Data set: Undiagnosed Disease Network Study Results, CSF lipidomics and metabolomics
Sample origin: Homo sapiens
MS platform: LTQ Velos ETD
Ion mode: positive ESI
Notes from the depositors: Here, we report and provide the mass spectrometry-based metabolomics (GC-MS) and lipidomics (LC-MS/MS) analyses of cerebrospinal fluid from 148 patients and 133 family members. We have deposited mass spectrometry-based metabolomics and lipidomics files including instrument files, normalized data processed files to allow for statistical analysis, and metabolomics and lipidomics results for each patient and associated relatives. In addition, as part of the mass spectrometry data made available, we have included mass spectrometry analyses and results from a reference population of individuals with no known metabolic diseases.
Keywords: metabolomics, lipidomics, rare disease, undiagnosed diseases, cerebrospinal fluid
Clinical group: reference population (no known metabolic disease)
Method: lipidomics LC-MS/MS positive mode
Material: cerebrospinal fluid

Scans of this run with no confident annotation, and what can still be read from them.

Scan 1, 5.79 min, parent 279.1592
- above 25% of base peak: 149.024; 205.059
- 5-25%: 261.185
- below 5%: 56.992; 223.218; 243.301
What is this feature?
Ion formula probably C16H23O4+. Some main peaks are unassigned, so the spectrum may be mixed.

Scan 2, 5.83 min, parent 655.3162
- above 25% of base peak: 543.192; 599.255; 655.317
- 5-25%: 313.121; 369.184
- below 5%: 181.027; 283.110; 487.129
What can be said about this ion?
Precursor loses C4H8 to 599.255. Candidate ion formulas, none certain: C40H44N2NaO5+ 0.20. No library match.

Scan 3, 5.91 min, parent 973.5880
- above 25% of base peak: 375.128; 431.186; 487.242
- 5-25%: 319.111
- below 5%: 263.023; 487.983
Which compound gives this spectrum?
Ion formula probably C58H87O8P2+. This scan alone may not settle the call. Estimated probability 0.82.
Chance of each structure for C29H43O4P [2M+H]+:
CC(C)(C)c1cc2c(c(C(C)(C)C)c1)OP(=O)(O)Oc1c(cc(C(C)(C)C)cc1C(C)(C)C)C2: 30%
not listed: 70%
Annotated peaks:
375.128: C20H25O3P2+
431.186: C27H27O5+

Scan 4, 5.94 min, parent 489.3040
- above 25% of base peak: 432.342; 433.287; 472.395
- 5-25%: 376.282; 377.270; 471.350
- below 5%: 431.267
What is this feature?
Ion formula probably C29H44O4P+. What was isolated is the M+2 isotope of that ion.

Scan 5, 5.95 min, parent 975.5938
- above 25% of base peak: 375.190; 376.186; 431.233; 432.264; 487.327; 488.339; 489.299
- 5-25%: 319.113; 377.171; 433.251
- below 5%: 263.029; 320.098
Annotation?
Ion formula probably C58H87O8P2+. What was isolated is the M+2 isotope of that ion.

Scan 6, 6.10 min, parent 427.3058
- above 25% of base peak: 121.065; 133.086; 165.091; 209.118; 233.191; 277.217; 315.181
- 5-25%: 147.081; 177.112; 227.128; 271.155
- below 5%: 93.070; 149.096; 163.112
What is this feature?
[M+H]+ of C24H42O6; best candidate, uncertain: CC(C)(C)CC(C)(C)c1ccc(OCCOCCOCCOCCOCCO)cc1. Class: Benzene and substituted derivatives. Estimated probability 0.69.
Chance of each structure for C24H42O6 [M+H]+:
CC(C)(C)CC(C)(C)c1ccc(OCCOCCOCCOCCOCCO)cc1: 69%
CCCCCC(C)(C)c1ccc(OCCOCCOCCOCCOCCO)cc1: 4%
not listed: 27%
Annotated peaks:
121.065: C8H9O+
147.081: C10H11O+
165.091: C10H13O2+
209.118: C12H17O3+
227.128: C12H19O4+
233.191: C16H25O+
271.155: C14H23O5+
277.217: C18H29O2+
315.181: C16H27O6+

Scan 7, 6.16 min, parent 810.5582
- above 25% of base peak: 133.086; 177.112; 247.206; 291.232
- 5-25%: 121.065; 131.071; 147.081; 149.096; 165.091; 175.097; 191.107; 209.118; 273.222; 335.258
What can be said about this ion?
[M+NH4]+ of C41H76O14; a weak lead is CCCCCCCCCc1ccc(OCCOCCOCCOCCOCCOCCOCCOCCOCCOCCOCCOCCOCCO)cc1 or something close to it. Class: Phenol ethers. Estimated probability 0.53.
Chance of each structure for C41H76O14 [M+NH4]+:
CCCCCCCCCc1ccc(OCCOCCOCCOCCOCCOCCOCCOCCOCCOCCOCCOCCOCCO)cc1: 38%
CCC(C)CCC(CC)c1ccc(OCCOCCOCCOCCOCCOCCOCCOCCOCCOCCOCCOCCOCCO)cc1: 6%
CCCCCCC(C)(C)c1ccc(OCCOCCOCCOCCOCCOCCOCCOCCOCCOCCOCCOCCOCCO)cc1: 5%
CCCCCC(C)(CC)c1ccc(OCCOCCOCCOCCOCCOCCOCCOCCOCCOCCOCCOCCOCCO)cc1: 4%
not listed: 47%
Annotated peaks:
121.065: C8H9O+
131.071: C6H11O3+
133.086: C6H13O3+
147.081: C10H11O+
149.096: C10H13O+
165.091: C10H13O2+
175.097: C8H15O4+
177.112: C8H17O4+
191.107: C12H15O2+
209.118: C12H17O3+
247.206: C17H27O+
273.222: C19H29O+
291.232: C19H31O2+
335.258: C21H35O3+

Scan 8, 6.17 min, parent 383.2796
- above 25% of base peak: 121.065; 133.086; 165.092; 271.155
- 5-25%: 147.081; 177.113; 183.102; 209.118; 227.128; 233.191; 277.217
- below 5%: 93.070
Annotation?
Likely Triton X-45(n=4), CC(C)(C)CC(C)(C)c1ccc(OCCOCCOCCOCCO)cc1 (C22H38O5, [M+H]+). Class: Benzene and substituted derivatives. Estimated probability 0.75.
Chance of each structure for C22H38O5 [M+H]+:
Triton X-45(n=4), CC(C)(C)CC(C)(C)c1ccc(OCCOCCOCCOCCO)cc1: 75%
not listed: 25%
Annotated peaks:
93.070: C7H9+
121.065: C8H9O+
147.081: C10H11O+
165.092: C10H13O2+
183.102: C10H15O3+
209.118: C12H17O3+
227.128: C12H19O4+
233.191: C16H25O+ from *CCOc1ccc(C(C)(C)CC(C)(C)C)cc1
271.155: C14H23O5+ from *c1ccc(OCCOCCOCCOCCO)cc1
277.217: C18H29O2+ from *CCOCCOc1ccc(C(C)(C)CC(C)(C)C)cc1
